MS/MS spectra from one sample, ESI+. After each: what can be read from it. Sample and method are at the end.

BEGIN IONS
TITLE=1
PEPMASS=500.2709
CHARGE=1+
70.066 100 C4H8N+
72.081 12 C4H10N+
74.060 5 C3H8NO+
84.044 6 C4H6NO+
84.081 23 C5H10N+
86.097 49 C5H12N+
110.071 31 C5H8N3+
129.103 26
141.103 6 C7H13N2O+
152.057 5 C5H6N5O+
183.150 6 C10H19N2O+
187.108 24 C8H15N2O3+
244.128 9
245.113 36 C10H17N2O5+
END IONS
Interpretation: Best ion formula, uncertain: C22H38N5O8+. RT 1.4 min.

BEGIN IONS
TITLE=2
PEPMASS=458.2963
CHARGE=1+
70.066 100 C4H8N+
72.081 42 C4H10N+
84.045 10 C4H6NO+
84.081 16 C5H10N+
86.097 64 C5H12N+
129.103 19
130.050 18 C5H8NO3+
140.082 9 C6H10N3O+
147.077 48 C5H11N2O3+
185.166 28 C10H21N2O+
213.160 33 C11H21N2O2+
217.118 18 C9H17N2O4+
245.113 19 C10H17N2O5+
246.145 39 C10H20N3O4+
END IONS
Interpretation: Best ion formula, uncertain: C21H40N5O6+. This ion alone may not settle the call. RT 1.5 min.

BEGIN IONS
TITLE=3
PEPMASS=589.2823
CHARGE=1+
70.066 23 C4H8N+
84.045 12 C4H6NO+
86.097 100 C5H12N+
101.071 41 C4H9N2O+
102.055 54 C4H8NO2+
129.066 89 C5H9N2O2+
148.061 20 C5H10NO4+
157.134 16 C8H17N2O+
173.092 38 C7H13N2O3+
197.129 14 C10H17N2O2+
201.087 28 C8H13N2O4+
258.109 34 C10H16N3O5+
261.145 14 C11H21N2O5+
329.147 33 C13H21N4O6+
END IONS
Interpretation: Likely formula C24H40N6O11 ([M+H]+, ion C24H41N6O11+). Likely class: Carboxylic acids and derivatives. RT 1.4 min.

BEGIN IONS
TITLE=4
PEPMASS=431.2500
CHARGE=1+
70.066 70 C4H8N+
72.081 50 C4H10N+
84.081 28 C5H10N+
86.097 100 C5H12N+
129.102 24
143.118 12 C7H15N2O+
157.134 12 C8H17N2O+
171.113 12 C8H15N2O2+
185.165 12 C10H21N2O+
201.087 11 C8H13N2O4+
217.119 15 C9H17N2O4+
229.155 29 C11H21N2O3+
261.145 12 C11H21N2O5+
387.161 18
END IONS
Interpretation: Likely formula C19H34N4O7 ([M+H]+, ion C19H35N4O7+). RT 1.5 min.

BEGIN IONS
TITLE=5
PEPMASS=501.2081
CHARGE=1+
70.066 100 C4H8N+
72.081 32 C4H10N+
84.045 9 C4H6NO+
84.081 37 C5H10N+
86.097 93 C5H12N+
102.055 8 C4H8NO2+
110.071 10 C5H8N3+
129.102 35
147.077 11 C5H11N2O3+
187.108 31 C8H15N2O3+
202.081 7
245.114 9 C10H17N2O5+
450.023 7
501.208 53 C21H35KN4NaO6+ precursor
END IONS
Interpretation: Best ion formula, uncertain: C21H35KN4NaO6+. This ion alone may not settle the call. RT 1.5 min.

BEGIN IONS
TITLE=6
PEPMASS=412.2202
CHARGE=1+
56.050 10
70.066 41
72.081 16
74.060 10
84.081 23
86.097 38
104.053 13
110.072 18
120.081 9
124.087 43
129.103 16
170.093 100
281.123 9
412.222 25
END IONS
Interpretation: Fragments with one fitting formula: 170.093 C7H12N3O2+, 124.087 C6H10N3+, 120.081 C8H10N+, 110.072 C5H8N3+, 86.097 C5H12N+, 84.081 C5H10N+, 74.060 C3H8NO+, 72.081 C4H10N+, 70.066 C4H8N+, 56.050 C3H6N+. RT 1.3 min.

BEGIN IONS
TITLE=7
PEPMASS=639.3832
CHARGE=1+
70.066 100 C4H8N+
84.081 17 C5H10N+
86.097 37 C5H12N+
129.103 17
141.102 40 C7H13N2O+
169.098 53 C8H13N2O2+
183.150 29 C10H19N2O+
211.145 12 C11H19N2O2+
244.166 50 C11H22N3O3+
264.171 16 C14H22N3O2+
325.186 8 C14H29O8+
358.210 9 C15H28N5O5+
590.392 8
639.379 12 C29H51N8O8+ precursor
END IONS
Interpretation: [M+H]+ of C29H50N8O8; a weak lead is CC(C)CC(NC(=O)C1CCCN1C(=O)C(C)N)C(=O)NC(CC(N)=O)C(=O)N1CCCC1C(=O)NC(CCCCN)C(=O)O or something close to it. Likely class: Peptidomimetics. RT 1.4 min.
Structure candidates for C29H50N8O8 [M+H]+, most likely first: CC(C)CC(NC(=O)C1CCCN1C(=O)C(C)N)C(=O)NC(CC(N)=O)C(=O)N1CCCC1C(=O)NC(CCCCN)C(=O)O, p=0.28; something else, p=0.72

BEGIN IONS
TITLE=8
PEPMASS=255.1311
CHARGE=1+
70.066 33 C4H8N+
72.081 2 C4H10N+
86.097 18 C5H12N+
110.071 13
120.081 2 C8H10N+
124.087 3
156.077 12
156.181 2
168.100 7 C7H15NNaO2+ loss of C3H5NO2
170.093 8
195.114 3 C10H15N2O2+ loss of H5NaO2
206.875 2
225.122 8 C9H18N2NaO3+ loss of CH2O
255.132 100 C10H20N2NaO4+ precursor
END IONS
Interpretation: Likely formula C10H20N2O4 ([M+Na]+, ion C10H20N2NaO4+). Likely class: Carboxylic acids and derivatives. This ion alone may not settle the call. RT 1.6 min.

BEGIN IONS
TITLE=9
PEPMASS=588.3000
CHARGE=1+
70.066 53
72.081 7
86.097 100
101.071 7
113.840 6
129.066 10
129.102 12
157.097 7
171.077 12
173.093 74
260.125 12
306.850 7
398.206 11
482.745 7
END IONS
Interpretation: Fragments with one fitting formula: 173.093 C7H13N2O3+, 157.097 C7H13N2O2+, 129.066 C5H9N2O2+, 101.071 C4H9N2O+, 86.097 C5H12N+, 72.081 C4H10N+, 70.066 C4H8N+. RT 1.6 min.

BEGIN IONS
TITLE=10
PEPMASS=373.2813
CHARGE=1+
70.066 26 C4H8N+
72.081 15 C4H10N+
84.045 6 C4H6NO+
84.081 59 C5H10N+
86.097 100 C5H12N+
129.102 90
148.061 6 C5H10NO4+
197.165 9 C11H21N2O+
199.181 31 C11H23N2O+
227.176 10 C12H23N2O2+
229.155 8 C11H21N2O3+
242.186 6 C12H24N3O2+
261.145 5
373.282 14 C18H37N4O4+ precursor
END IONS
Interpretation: Likely formula C18H36N4O4 ([M+H]+, ion C18H37N4O4+). Likely class: Polypeptides. RT 1.4 min.
Structure candidates for C18H36N4O4 [M+H]+, most likely first: Lys-Leu-Leu, CC(C)CC(NC(=O)C(CC(C)C)NC(=O)C(N)CCCCN)C(=O)O, p=0.08; Lys-Leu-Ile, CCC(C)C(NC(=O)C(CC(C)C)NC(=O)C(N)CCCCN)C(=O)O, p=0.04; Lys-Ile-Leu, CCC(C)C(NC(=O)C(N)CCCCN)C(=O)NC(CC(C)C)C(=O)O, p=0.04; Lys-Ile-Ile, CCC(C)C(NC(=O)C(NC(=O)C(N)CCCCN)C(C)CC)C(=O)O, p=0.04; something else, p=0.80

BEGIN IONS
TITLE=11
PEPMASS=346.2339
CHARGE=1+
70.066 41 C4H8N+
72.081 9 C4H10N+
84.044 5 C4H6NO+
84.081 6 C5H10N+
86.097 100 C5H12N+
87.100 4
110.071 8 C5H8N3+
129.102 8
199.181 32 C11H23N2O+
215.139 9 C10H19N2O3+
227.176 10 C12H23N2O2+
228.182 4
233.150 4
327.214 4
END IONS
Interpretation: [M+H]+ of C16H31N3O5; a weak lead is Leu-Leu-Thr, CC(C)CC(N)C(=O)NC(CC(C)C)C(=O)NC(C(=O)O)C(C)O or something close to it. Likely class: Polypeptides. RT 1.5 min.

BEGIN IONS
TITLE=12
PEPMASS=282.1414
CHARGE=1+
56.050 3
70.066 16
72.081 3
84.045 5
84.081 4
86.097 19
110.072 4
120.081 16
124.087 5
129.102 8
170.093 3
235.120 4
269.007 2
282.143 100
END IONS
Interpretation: Fragments with one fitting formula: 170.093 C7H12N3O2+, 124.087 C6H10N3+, 110.072 C5H8N3+, 86.097 C5H12N+, 84.081 C5H10N+, 84.045 C4H6NO+, 72.081 C4H10N+, 70.066 C4H8N+, 56.050 C3H6N+. RT 1.6 min.

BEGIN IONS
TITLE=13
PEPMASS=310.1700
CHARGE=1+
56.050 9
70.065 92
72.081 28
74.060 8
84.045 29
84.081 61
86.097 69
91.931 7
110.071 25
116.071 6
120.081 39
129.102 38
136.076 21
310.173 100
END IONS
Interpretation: Fragments with one fitting formula: 136.076 C8H10NO+, 120.081 C8H10N+, 116.071 C5H10NO2+, 110.071 C5H8N3+, 86.097 C5H12N+, 84.081 C5H10N+, 84.045 C4H6NO+, 74.060 C3H8NO+, 72.081 C4H10N+, 70.065 C4H8N+, 56.050 C3H6N+. RT 1.5 min.

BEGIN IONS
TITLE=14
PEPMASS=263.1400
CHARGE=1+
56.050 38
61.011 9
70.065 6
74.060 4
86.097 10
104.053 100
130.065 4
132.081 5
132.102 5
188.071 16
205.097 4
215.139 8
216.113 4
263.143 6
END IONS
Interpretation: Best ion formula, uncertain: C14H19N2O3+. This scan alone may not settle the call. Some main peaks are unassigned, so the spectrum may be mixed. RT 1.6 min.

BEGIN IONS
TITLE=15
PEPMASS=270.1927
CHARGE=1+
70.066 77 C4H8N+
72.081 37 C4H10N+
84.081 12 C5H10N+
86.097 37 C5H12N+
110.071 15 C5H8N3+
112.087 36 C5H10N3+
115.087 8 C5H11N2O+
120.081 19 C8H10N+
156.077 15 C6H10N3O2+
157.109 79 C6H13N4O+
183.150 33 C10H19N2O+ loss of C2H5N3O
225.173 24
242.198 100 C11H24N5O+ loss of CO
270.193 36 C12H24N5O2+ precursor
END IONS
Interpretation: [M+H]+ of C12H23N5O2; a weak lead is cyclo(L-Leu-Arg), CC(C)CC1NC(=O)C(CCCNC(=N)N)NC1=O or something close to it. Likely class: Carboxylic acids and derivatives. RT 1.6 min.
Structure candidates for C12H23N5O2 [M+H]+, most likely first: cyclo(L-Leu-Arg), CC(C)CC1NC(=O)C(CCCNC(=N)N)NC1=O, p=0.53; CCC(C)C1NC(=O)C(CCCNC(=N)N)NC1=O (in silico), p=0.05; something else, p=0.42

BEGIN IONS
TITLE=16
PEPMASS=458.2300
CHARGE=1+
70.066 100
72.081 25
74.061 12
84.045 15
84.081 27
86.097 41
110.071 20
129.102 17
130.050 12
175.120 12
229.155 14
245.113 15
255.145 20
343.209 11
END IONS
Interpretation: Fragments with one fitting formula: 130.050 C5H8NO3+, 110.071 C5H8N3+, 86.097 C5H12N+, 84.081 C5H10N+, 84.045 C4H6NO+, 74.061 C3H8NO+, 72.081 C4H10N+, 70.066 C4H8N+. RT 1.3 min.

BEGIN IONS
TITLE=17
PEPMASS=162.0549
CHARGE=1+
80.945 2
84.045 1
84.960 2
105.034 1 C7H5O+ loss of C2H3NO
113.964 1
115.970 1
116.050 7 C8H6N+ loss of CH2O2
116.966 4
134.060 12 C8H8NO+ loss of CO
138.986 1
139.982 11
144.045 10 C9H6NO+ loss of H2O
162.055 100 C9H8NO2+ precursor
END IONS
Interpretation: Likely formula C9H7NO2 ([M+H]+, ion C9H8NO2+). RT 1.5 min.
Structure candidates for C9H7NO2 [M+H]+, most likely first: 2,4-Quinolinediol, Oc1cc(O)c2ccccc2n1, p=0.13; 2,3-dihydroisoquinoline-1,4-dione, O=C1CNC(=O)c2ccccc21, p=0.04; quinoline-2,6-diol, Oc1ccc2nc(O)ccc2c1, p=0.03; 1,2-dihydroisoquinoline-3,4-dione, O=C1NCc2ccccc2C1=O, p=0.03; something else, p=0.77

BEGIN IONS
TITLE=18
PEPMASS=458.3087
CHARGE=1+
70.066 100 C4H8N+
72.081 20 C4H10N+
74.060 9 C3H8NO+
84.081 15 C5H10N+
86.097 32 C5H12N+
110.071 11 C5H8N3+
112.087 13 C5H10N3+
129.102 18
175.119 13 C6H15N4O2+
183.149 10 C10H19N2O+
217.119 11
225.172 18 C11H21N4O+
343.210 13
458.309 42 C20H40N7O5+ precursor
END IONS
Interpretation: Best ion formula, uncertain: C20H40N7O5+. RT 1.4 min.

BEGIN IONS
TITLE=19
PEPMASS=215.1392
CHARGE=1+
56.050 18 C3H6N+
70.066 66 C4H8N+
72.081 26 C4H10N+
74.060 71 C3H8NO+
84.045 21 C4H6NO+
84.081 23 C5H10N+
86.097 100 C5H12N+
101.071 30 C4H9N2O+
121.029 29
142.123 14 C8H16NO+ loss of C2H3NO2
157.026 35
169.134 19 C9H17N2O+ loss of CH2O2
187.145 55 C9H19N2O2+ loss of CO
215.140 43 C10H19N2O3+ precursor
END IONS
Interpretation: Likely formula C10H18N2O3 ([M+H]+, ion C10H19N2O3+). RT 1.7 min.
Structure candidates for C10H18N2O3 [M+H]+, most likely first: CC(C)CC1NC(=O)C(C(C)O)NC1=O, p=0.12; 3-butan-2-yl-6-(1-hydroxyethyl)piperazine-2,5-dione, CCC(C)C1NC(=O)C(C(C)O)NC1=O (in silico), p=0.05; something else, p=0.83

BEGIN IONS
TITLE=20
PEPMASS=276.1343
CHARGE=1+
70.065 8 C4H8N+
84.081 6 C5H10N+
86.097 6 C5H12N+
99.056 7 C4H7N2O+
129.102 4
130.065 5 C9H8N+
132.081 4 C9H10N+
146.060 11 C9H8NO+
159.092 6 C10H11N2+
188.071 100 C11H10NO2+ loss of C3H8N2O
189.073 5
205.098 49 C11H13N2O2+ loss of C3H5NO
230.129 4 C13H16N3O+ loss of CH2O2
276.135 6 C14H18N3O3+ precursor
END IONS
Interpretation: Likely Alanyl-tryptophan, CC(N)C(=O)NC(Cc1c[nH]c2ccccc12)C(=O)O or a close isomer (C14H17N3O3, [M+H]+). Likely class: Carboxylic acids and derivatives. RT 1.5 min.
Structure candidates for C14H17N3O3 [M+H]+, most likely first: Alanyl-tryptophan, CC(N)C(=O)NC(Cc1c[nH]c2ccccc12)C(=O)O, p=0.73; something else, p=0.27

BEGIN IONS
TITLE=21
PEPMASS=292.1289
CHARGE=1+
60.045 21 C2H6NO+
70.066 15 C4H8N+
84.081 20 C5H10N+
86.097 18 C5H12N+
115.050 11 C4H7N2O2+
129.102 51
130.066 10 C9H8N+
132.081 10 C9H10N+
136.076 9 C8H10NO+
146.060 14 C9H8NO+
188.071 100 C11H10NO2+
205.097 36 C11H13N2O2+ loss of C3H5NO2
246.124 9 C13H16N3O2+ loss of CH2O2
292.129 11 C14H18N3O4+ precursor
END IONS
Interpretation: Likely NC(CO)C(=O)NC(Cc1c[nH]c2ccccc12)C(=O)O or a close isomer (C14H17N3O4, [M+H]+). Likely class: Carboxylic acids and derivatives. RT 1.5 min.
Structure candidates for C14H17N3O4 [M+H]+, most likely first: NC(CO)C(=O)NC(Cc1c[nH]c2ccccc12)C(=O)O, p=0.73; something else, p=0.27

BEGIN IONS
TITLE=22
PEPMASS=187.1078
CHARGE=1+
55.935 3
56.050 5 C3H6N+
70.066 100 C4H8N+
72.081 11 C4H10N+
74.060 7 C3H8NO+
84.045 8 C4H6NO+
86.097 10 C5H12N+
101.071 12 C4H9N2O+ loss of C4H6O2
118.065 11
142.122 11
143.118 3
144.081 9
146.060 50
187.108 16 C8H15N2O3+ precursor
END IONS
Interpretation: [M+H]+ of C8H14N2O3; a weak lead is H-pro-ala-oh, CC(NC(=O)C1CCCN1)C(=O)O or something close to it. RT 1.6 min.
Structure candidates for C8H14N2O3 [M+H]+, most likely first: H-pro-ala-oh, CC(NC(=O)C1CCCN1)C(=O)O, p=0.61; something else, p=0.39

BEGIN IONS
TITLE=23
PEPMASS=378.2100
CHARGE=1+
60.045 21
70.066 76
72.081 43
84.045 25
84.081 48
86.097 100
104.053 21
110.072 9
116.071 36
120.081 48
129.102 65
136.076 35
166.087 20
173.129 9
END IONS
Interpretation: Fragments with one fitting formula: 173.129 C8H17N2O2+, 166.087 C9H12NO2+, 136.076 C8H10NO+, 120.081 C8H10N+, 116.071 C5H10NO2+, 110.072 C5H8N3+, 86.097 C5H12N+, 84.081 C5H10N+, 84.045 C4H6NO+, 72.081 C4H10N+, 70.066 C4H8N+, 60.045 C2H6NO+. RT 1.5 min.

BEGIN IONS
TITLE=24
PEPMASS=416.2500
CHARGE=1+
70.066 78 C4H8N+
72.081 71 C4H10N+
84.081 14 C5H10N+
86.097 100 C5H12N+
129.102 16
130.050 10 C5H8NO3+
143.118 20 C7H15N2O+
147.077 27 C5H11N2O3+
169.134 18 C9H17N2O+
171.113 30 C8H15N2O2+
187.108 47 C8H15N2O3+
197.129 17 C10H17N2O2+
247.129 11 C10H19N2O5+
270.181 10 C13H24N3O3+
END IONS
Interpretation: Likely formula C18H33N5O6 ([M+H]+, ion C18H34N5O6+). RT 1.4 min.

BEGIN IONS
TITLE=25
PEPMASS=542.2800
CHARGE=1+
70.066 100 C4H8N+
72.081 58 C4H10N+
84.045 10 C4H6NO+
84.081 24 C5H10N+
86.097 11 C5H12N+
110.071 13 C5H8N3+
129.066 13 C5H9N2O2+
129.103 11
171.113 13 C8H15N2O2+
199.107 11 C7H13N5O2+•
215.140 26 C10H19N2O3+
244.130 11 C10H18N3O4+
245.114 70 C10H17N2O5+
298.175 13 C12H25N3NaO4+
END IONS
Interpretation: Likely formula C22H41N5O9 ([M+Na]+, ion C22H41N5NaO9+). This ion alone may not settle the call. RT 1.3 min.

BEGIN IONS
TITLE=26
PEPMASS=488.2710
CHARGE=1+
70.066 60 C4H8N+
72.081 100 C4H10N+
84.045 19 C4H6NO+
84.081 20 C5H10N+
86.097 97 C5H12N+
129.102 45
143.118 18 C7H15N2O+
171.113 29 C8H15N2O2+
197.128 14 C10H17N2O2+
201.087 19 C8H13N2O4+
201.124 12 C9H17N2O3+
215.139 14 C10H19N2O3+
229.119 16 C10H17N2O4+
242.151 12 C11H20N3O3+
END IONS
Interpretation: Best ion formula, uncertain: C21H38N5O8+. RT 1.5 min.

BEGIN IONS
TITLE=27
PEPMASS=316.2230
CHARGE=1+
70.066 14 C4H8N+
72.081 100 C4H10N+
84.044 4
84.081 6 C5H10N+
86.097 28 C5H12N+
116.071 3
118.087 3
129.102 8
171.149 65 C9H19N2O+
172.153 2
175.119 2
199.144 23 C10H19N2O2+
199.181 6 C11H23N2O+
217.155 6 C10H21N2O3+ loss of C5H9NO
END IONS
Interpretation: Likely CC(C)C(N)C(=O)NC(C(=O)NC(C(=O)O)C(C)C)C(C)C or a close isomer (C15H29N3O4, [M+H]+). Likely class: Polypeptides. RT 1.6 min.
Structure candidates for C15H29N3O4 [M+H]+, most likely first: CC(C)C(N)C(=O)NC(C(=O)NC(C(=O)O)C(C)C)C(C)C, p=0.71; something else, p=0.29

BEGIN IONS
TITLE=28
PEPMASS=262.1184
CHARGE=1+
70.065 14 C4H8N+
85.040 15 C3H5N2O+
86.097 19 C5H12N+
104.053 28
130.065 19 C9H8N+
132.081 33 C9H10N+
146.060 19 C9H8NO+
159.092 12 C10H11N2+
187.087 10 C11H11N2O+ loss of C2H5NO2
188.071 100 C11H10NO2+ loss of C2H6N2O
205.097 28 C11H13N2O2+ loss of C2H3NO
216.114 22 C12H14N3O+ loss of CH2O2
244.109 9 C13H14N3O2+ loss of H2O
262.117 9 C13H16N3O3+ precursor
END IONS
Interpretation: [M+H]+ of C13H15N3O3; a weak lead is Glycyl-tryptophan, NCC(=O)NC(Cc1c[nH]c2ccccc12)C(=O)O or something close to it. Likely class: Carboxylic acids and derivatives. RT 1.5 min.
Structure candidates for C13H15N3O3 [M+H]+, most likely first: Glycyl-tryptophan, NCC(=O)NC(Cc1c[nH]c2ccccc12)C(=O)O, p=0.66; something else, p=0.34

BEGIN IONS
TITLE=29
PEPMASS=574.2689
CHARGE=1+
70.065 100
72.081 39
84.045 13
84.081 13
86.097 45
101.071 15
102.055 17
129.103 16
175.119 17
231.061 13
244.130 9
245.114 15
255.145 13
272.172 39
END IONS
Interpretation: Fragments with one fitting formula: 102.055 C4H8NO2+, 101.071 C4H9N2O+, 86.097 C5H12N+, 84.081 C5H10N+, 84.045 C4H6NO+, 72.081 C4H10N+, 70.065 C4H8N+. RT 1.4 min.

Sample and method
Organism: Mus musculus
MS platform: Q Exactive
Method: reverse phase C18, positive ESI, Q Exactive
Material: stomach
Extract: methanol-water (1:1)
Study: ABX 3D Mouse Plates 1-16
